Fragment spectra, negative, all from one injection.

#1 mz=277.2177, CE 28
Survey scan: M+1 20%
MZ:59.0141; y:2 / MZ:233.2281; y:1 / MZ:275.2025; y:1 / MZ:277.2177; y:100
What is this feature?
C18H29O2-; most likely C18H30O2 as [M-H]-. No structure assigned. It comes off at 354 s.
Peaks: 59.0141 C2H3O2-; 233.2281 C17H29- (CO2 lost); 277.2177 C18H29O2- (precursor)

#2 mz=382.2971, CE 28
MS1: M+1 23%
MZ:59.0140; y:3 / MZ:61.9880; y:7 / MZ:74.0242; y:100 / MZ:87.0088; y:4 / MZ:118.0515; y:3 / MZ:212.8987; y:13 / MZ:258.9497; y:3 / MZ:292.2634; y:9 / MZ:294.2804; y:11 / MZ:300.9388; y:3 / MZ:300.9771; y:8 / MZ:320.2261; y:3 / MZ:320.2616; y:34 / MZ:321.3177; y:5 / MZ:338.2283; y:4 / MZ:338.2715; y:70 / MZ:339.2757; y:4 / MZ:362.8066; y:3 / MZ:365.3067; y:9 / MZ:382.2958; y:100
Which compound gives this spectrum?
Probably FA 18:1 amide of threonine, C22H41NO4, as [M-H]-. It comes off at 356 s.
Peaks: 74.0242 C2H4NO2-; 87.0088 C3H3O3-; 294.2804 C19H36NO- (C3H4O3 lost); 338.2715 C20H36NO3- (C2H4O lost); 382.2958 C22H40NO4- (precursor)

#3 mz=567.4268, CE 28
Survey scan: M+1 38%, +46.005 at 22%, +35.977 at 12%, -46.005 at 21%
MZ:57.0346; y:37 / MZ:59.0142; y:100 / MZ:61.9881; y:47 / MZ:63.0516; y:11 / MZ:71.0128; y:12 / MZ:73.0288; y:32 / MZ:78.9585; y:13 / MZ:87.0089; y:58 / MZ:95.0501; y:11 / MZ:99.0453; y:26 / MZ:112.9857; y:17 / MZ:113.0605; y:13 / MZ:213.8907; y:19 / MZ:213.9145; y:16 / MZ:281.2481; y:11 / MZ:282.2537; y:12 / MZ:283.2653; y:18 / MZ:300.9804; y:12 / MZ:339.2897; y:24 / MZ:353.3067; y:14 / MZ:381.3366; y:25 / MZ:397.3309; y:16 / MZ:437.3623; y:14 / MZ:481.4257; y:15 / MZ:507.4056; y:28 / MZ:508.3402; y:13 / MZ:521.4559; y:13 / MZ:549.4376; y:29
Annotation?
Precursor loses C2H4O2 to 507.4056, C3H2O3 to 481.4257. Low-mass fragments fit 99.0453 C5H7O2-, 95.0501 C6H7O-, 87.0089 C3H3O3-, 59.0142 C2H3O2-, 57.0346 C3H5O-. Formula: undetermined. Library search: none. It comes off at 356 s.

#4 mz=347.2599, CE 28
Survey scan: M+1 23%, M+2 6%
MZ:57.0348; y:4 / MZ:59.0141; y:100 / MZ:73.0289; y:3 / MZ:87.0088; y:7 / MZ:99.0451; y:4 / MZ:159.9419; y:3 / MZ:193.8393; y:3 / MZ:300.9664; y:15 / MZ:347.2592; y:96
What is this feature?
Tentative composition C22H35O3-. It comes off at 357 s.
Peaks: 59.0141 C2H3O2-; 87.0088 C3H3O3-; 99.0451 C5H7O2-; 347.2592 C22H35O3- (precursor)

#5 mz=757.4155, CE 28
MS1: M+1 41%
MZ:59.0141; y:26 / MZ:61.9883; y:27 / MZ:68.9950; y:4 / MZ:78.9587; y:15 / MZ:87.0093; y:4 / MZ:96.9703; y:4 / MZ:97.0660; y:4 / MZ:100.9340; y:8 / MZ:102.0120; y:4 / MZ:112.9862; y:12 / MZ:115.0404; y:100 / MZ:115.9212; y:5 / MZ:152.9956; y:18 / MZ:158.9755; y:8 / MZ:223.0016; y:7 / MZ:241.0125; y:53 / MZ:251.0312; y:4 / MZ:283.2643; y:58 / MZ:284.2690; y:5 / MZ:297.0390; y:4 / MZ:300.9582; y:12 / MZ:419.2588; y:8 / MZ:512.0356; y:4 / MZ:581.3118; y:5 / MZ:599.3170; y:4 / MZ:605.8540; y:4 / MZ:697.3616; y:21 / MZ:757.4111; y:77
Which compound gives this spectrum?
Low-mass fragments fit 115.0404 C5H7O3-, 59.0141 C2H3O2-. Formula: undetermined. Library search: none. It comes off at 357 s.

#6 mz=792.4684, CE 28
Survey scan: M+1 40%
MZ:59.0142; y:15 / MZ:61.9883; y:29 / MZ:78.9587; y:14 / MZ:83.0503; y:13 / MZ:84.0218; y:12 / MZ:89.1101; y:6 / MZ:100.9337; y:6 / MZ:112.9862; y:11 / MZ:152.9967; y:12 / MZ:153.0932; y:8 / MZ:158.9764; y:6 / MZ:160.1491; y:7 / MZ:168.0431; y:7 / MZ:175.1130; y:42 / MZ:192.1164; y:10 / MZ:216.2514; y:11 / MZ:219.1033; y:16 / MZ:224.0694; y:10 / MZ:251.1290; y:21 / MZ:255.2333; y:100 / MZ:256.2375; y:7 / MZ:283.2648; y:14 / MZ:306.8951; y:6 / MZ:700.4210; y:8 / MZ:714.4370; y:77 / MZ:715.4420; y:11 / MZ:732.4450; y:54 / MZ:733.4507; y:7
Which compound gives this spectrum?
Low-mass fragments fit 83.0503 C5H7O-, 59.0142 C2H3O2-. Formula: undetermined. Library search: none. It comes off at 357 s.

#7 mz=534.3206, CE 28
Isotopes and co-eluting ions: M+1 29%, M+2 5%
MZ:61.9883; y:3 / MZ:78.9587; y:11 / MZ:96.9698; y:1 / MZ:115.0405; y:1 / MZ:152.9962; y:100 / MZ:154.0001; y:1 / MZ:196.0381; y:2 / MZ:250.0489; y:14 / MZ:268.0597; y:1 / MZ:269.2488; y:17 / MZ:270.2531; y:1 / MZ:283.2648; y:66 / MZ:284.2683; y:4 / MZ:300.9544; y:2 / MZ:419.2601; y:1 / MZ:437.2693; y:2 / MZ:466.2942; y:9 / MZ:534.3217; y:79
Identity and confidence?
Probably PE 21:1, C26H50NO8P, as [M-H]-. It comes off at 358 s.
Peaks: 78.9587 O3P-; 152.9962 C3H6O5P-; 250.0489 C8H13NO6P-; 269.2488 C17H33O2-; 283.2648 C18H35O2-; 466.2942 C22H45NO7P- (C4H4O lost); 534.3217 C26H49NO8P- (precursor)

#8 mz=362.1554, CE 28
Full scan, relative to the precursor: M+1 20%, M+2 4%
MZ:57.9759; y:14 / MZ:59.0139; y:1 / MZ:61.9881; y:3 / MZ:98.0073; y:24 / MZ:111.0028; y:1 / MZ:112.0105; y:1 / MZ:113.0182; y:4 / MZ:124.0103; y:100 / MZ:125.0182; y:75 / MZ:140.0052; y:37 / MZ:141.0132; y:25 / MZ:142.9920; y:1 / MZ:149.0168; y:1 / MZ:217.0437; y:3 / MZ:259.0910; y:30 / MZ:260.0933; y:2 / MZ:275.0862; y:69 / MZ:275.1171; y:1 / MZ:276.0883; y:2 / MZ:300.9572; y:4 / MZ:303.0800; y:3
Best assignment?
Formula candidates: C18H24N3O3S- 0.48. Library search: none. It comes off at 358 s.

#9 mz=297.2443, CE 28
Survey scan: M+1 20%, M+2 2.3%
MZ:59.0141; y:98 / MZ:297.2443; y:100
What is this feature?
The ion is C18H33O3-. This scan alone may not settle the call. It comes off at 359 s.
Peaks: 59.0141 C2H3O2-; 297.2443 C18H33O3- (precursor)

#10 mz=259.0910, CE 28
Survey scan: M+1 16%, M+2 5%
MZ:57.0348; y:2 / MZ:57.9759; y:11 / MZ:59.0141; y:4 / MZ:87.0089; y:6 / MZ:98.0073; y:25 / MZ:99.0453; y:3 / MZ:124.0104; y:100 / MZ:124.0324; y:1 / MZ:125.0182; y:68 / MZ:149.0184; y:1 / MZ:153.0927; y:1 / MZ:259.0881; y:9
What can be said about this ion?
Formula candidates: C14H15N2OS- 0.90. If right, neutral C14H16N2OS, [M-H]-. If C14H15N2OS-: fragment formulas: 125.0182 C5H5N2S-, 98.0073 C4H4NS-, 57.9759 CNS-. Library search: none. It comes off at 359 s.

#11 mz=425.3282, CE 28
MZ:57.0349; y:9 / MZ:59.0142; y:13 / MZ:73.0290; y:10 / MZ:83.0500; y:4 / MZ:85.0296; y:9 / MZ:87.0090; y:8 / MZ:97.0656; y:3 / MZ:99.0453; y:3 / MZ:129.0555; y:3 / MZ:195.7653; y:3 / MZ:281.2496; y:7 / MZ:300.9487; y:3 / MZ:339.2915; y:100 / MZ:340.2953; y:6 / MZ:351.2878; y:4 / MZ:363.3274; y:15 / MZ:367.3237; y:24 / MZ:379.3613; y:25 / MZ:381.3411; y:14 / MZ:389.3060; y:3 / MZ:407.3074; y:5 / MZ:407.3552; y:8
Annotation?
Tentative composition C25H45O5-. This ion alone may not settle the call. The spectrum may be mixed. It comes off at 360 s.
Peaks: 57.0349 C3H5O-; 59.0142 C2H3O2-; 73.0290 C3H5O2-; 85.0296 C4H5O2-; 87.0090 C3H3O3-; 281.2496 C18H33O2- (C7H12O3 lost); 339.2915 C21H39O3- (C4H6O2 lost); 363.3274 C24H43O2- (CH2O3 lost); 367.3237 C23H43O3- (C2H2O2 lost)

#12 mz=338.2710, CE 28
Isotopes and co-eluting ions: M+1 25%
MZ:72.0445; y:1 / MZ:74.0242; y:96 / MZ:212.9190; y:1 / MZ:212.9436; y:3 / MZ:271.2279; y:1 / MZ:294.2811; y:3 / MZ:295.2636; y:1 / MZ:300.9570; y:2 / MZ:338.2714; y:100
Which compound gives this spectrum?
C20H36NO3-; most likely C20H37NO3 as [M-H]-. No structure assigned. It comes off at 361 s.
Peaks: 74.0242 C2H4NO2-; 338.2714 C20H36NO3- (precursor)

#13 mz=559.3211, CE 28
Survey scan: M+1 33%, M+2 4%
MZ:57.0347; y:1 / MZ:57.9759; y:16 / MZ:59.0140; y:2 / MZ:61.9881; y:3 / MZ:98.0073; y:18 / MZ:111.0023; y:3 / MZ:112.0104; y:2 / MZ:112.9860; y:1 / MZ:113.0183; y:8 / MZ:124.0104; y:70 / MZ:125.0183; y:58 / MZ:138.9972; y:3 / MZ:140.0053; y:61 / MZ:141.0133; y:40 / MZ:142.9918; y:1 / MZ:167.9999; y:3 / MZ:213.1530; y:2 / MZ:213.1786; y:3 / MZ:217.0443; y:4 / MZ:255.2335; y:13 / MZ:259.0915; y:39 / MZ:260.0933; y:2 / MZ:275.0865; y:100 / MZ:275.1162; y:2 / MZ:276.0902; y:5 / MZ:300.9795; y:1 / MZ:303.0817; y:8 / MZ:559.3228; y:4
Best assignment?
Formula candidates: C31H47N2O5S- 0.55. If right, neutral C31H48N2O5S, [M-H]-. If C31H47N2O5S-: fragment formulas: 259.0915 C14H15N2OS-, 255.2335 C16H31O2-, 217.0443 C11H9N2OS-, 141.0133 C5H5N2OS-, 125.0183 C5H5N2S-, 113.0183 C4H5N2S-, 98.0073 C4H4NS-, 57.9759 CNS-. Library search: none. It comes off at 361 s.

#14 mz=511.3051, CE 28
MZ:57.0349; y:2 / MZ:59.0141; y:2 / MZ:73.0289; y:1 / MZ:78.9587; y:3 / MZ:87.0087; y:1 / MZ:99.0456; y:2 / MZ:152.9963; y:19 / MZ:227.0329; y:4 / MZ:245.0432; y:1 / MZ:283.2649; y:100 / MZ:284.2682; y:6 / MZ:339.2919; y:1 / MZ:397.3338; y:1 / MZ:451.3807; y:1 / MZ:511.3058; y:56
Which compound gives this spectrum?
A weak lead: LPG 18:0, C24H49O9P, [M-H]-. The spectrum may be mixed. It comes off at 361 s.
Peaks: 152.9963 C3H6O5P-; 227.0329 C6H12O7P-; 283.2649 C18H35O2-; 511.3058 C24H48O9P- (precursor)

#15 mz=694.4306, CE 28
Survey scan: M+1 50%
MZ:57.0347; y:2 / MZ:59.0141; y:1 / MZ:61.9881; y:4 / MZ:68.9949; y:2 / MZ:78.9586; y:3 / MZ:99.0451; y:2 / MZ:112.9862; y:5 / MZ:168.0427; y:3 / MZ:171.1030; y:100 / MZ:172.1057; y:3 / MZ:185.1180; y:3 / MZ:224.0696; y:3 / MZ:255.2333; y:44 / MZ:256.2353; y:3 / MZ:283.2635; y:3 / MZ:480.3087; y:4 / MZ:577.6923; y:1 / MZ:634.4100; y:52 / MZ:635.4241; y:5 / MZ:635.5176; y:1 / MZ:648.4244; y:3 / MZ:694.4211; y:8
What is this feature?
A weak lead: PC 25:1;O, C33H64NO9P, [M+HCOO]-. It comes off at 362 s.
Peaks: 171.1030 C9H15O3-; 255.2333 C16H31O2-; 634.4100 C32H61NO9P- (C2H4O2 lost)

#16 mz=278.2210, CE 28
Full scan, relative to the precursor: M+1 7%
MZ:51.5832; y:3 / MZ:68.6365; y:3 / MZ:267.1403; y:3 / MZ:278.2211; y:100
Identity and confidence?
The ion is C18H29O2-. What was isolated is the M+1 isotope of that ion. It comes off at 362 s.

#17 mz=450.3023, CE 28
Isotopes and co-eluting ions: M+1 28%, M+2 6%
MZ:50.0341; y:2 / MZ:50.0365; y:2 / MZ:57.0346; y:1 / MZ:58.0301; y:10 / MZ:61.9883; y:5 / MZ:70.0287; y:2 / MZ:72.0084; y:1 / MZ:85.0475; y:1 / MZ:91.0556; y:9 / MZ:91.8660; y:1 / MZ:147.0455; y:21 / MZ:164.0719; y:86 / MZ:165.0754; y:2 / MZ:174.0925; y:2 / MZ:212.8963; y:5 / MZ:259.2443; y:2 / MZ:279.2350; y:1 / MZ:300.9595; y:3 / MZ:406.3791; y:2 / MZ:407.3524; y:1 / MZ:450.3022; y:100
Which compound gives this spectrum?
A weak lead: FA 20:4 amide of phenylalanine, C29H41NO3, [M-H]-. It comes off at 364 s.
Peaks: 58.0301 C2H4NO-; 91.0556 C7H7-; 147.0455 C9H7O2-; 164.0719 C9H10NO2-; 450.3022 C29H40NO3- (precursor)

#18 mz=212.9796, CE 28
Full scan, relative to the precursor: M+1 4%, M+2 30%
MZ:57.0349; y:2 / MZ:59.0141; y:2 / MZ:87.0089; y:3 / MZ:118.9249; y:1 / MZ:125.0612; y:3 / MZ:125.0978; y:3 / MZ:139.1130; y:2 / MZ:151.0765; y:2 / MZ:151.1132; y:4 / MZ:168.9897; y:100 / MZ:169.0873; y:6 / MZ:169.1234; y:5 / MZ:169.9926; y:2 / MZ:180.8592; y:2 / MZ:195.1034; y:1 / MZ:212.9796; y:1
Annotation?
[M-H]- of C4HF7O2; probably PFBA, O=C(O)C(F)(F)C(F)(F)C(F)(F)F or a near isomer. Likely class: Alkyl halides. It comes off at 364 s.
Candidates for C4HF7O2 [M-H]-, with the chance of each: PFBA, O=C(O)C(F)(F)C(F)(F)C(F)(F)F: 0.49; none of these: 0.51
Peaks: 168.9897 C3F7- (CO2 lost); 212.9796 C4F7O2- (precursor)

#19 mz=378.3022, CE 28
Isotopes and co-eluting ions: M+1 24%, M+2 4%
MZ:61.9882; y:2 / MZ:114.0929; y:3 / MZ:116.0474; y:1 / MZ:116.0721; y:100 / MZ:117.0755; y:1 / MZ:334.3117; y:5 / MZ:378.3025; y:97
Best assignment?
A weak lead: FA 18:2 amide of valine, C23H41NO3, [M-H]-. It comes off at 364 s.
Peaks: 116.0721 C5H10NO2-; 334.3117 C22H40NO- (CO2 lost); 378.3025 C23H40NO3- (precursor)

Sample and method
Source: Mus musculus
MS platform: Thermo Q Exactive HF hybrid Orbitrap
Medium: standard chow diet
Material: liver
Data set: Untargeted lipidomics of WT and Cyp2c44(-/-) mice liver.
